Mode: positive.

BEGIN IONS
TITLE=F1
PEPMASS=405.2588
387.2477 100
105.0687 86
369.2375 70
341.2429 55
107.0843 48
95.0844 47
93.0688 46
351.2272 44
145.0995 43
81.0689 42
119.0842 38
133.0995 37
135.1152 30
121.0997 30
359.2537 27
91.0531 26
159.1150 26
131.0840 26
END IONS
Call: Losses from the precursor: H2O to 387.2477, 2 H2O to 369.2375, 3 H2O to 351.2272, CH2O2 + H2O to 341.2429. Formula: undetermined. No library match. tR 352 s.

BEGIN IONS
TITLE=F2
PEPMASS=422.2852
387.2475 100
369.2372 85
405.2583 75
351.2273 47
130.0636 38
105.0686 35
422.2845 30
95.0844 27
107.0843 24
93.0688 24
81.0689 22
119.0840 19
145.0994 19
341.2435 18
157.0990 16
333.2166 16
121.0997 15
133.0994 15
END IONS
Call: Losses from the precursor: NH3 to 405.2583, H2O + NH3 to 387.2475. Candidate ion formulas, none certain: C21H45NO3PS+ (score 0.32, explains 44%). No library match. tR 352 s.

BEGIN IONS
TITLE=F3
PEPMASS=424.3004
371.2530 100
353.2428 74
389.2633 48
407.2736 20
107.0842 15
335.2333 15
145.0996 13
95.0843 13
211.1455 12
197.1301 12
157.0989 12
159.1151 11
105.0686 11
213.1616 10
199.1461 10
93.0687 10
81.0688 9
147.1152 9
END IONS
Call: Losses from the precursor: NH3 to 407.2736, H2O + NH3 to 389.2633. Candidate ion formulas, none certain: C21H47NO3PS+ (score 0.28, explains 44%). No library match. tR 352 s.

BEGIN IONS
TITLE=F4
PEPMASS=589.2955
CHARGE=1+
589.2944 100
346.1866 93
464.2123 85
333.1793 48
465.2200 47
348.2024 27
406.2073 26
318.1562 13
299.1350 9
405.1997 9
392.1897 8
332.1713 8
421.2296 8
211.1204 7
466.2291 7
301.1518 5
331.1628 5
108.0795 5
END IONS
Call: Candidate ion formulas, none certain: C27H45N2O12+ (score 0.14, explains 92%). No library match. tR 351 s.

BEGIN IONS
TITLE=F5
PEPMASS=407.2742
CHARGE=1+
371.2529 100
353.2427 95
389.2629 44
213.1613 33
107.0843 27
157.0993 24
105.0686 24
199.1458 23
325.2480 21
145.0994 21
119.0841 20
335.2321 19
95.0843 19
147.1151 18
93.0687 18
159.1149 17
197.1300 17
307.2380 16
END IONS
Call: Composition C19H39N2O7+; not identified further. This ion alone may not settle the call. tR 351 s.

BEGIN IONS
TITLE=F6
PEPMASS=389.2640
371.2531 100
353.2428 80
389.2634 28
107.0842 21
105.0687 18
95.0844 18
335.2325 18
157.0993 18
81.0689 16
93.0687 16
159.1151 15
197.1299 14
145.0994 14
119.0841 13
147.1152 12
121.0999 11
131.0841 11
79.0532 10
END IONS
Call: Losses from the precursor: H2O to 371.2531, 2 H2O to 353.2428, 3 H2O to 335.2325. Candidate ion formulas, none certain: C19H37N2O6+ (score 0.61, explains 27%). If right, neutral C19H36N2O6, [M+H]+. Assuming C19H37N2O6+: peaks explained: 371.2531 C19H35N2O5+, 353.2428 C19H33N2O4+, 335.2325 C19H31N2O3+, 81.0689 C6H9+, 79.0532 C6H7+. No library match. tR 352 s.

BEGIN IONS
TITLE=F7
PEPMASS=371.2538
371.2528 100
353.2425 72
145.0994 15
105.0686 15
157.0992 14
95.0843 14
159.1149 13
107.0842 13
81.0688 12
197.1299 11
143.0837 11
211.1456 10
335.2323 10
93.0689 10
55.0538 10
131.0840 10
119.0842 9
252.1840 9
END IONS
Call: Losses from the precursor: H2O to 353.2425, 2 H2O to 335.2323. Small ions: 55.0538 C4H7+. Formula: undetermined. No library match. tR 353 s.

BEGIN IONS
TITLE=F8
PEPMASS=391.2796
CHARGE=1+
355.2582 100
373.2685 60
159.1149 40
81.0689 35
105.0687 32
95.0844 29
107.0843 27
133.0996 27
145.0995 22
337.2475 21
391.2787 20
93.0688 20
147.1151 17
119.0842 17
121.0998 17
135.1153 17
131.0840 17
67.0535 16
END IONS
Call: Losses from the precursor: H2O to 373.2685, 2 H2O to 355.2582, 3 H2O to 337.2475. Small ions: 67.0535 C5H7+. Formula: undetermined. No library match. tR 351 s.

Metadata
Species: Mus musculus
Instrument: Q Exactive
Project: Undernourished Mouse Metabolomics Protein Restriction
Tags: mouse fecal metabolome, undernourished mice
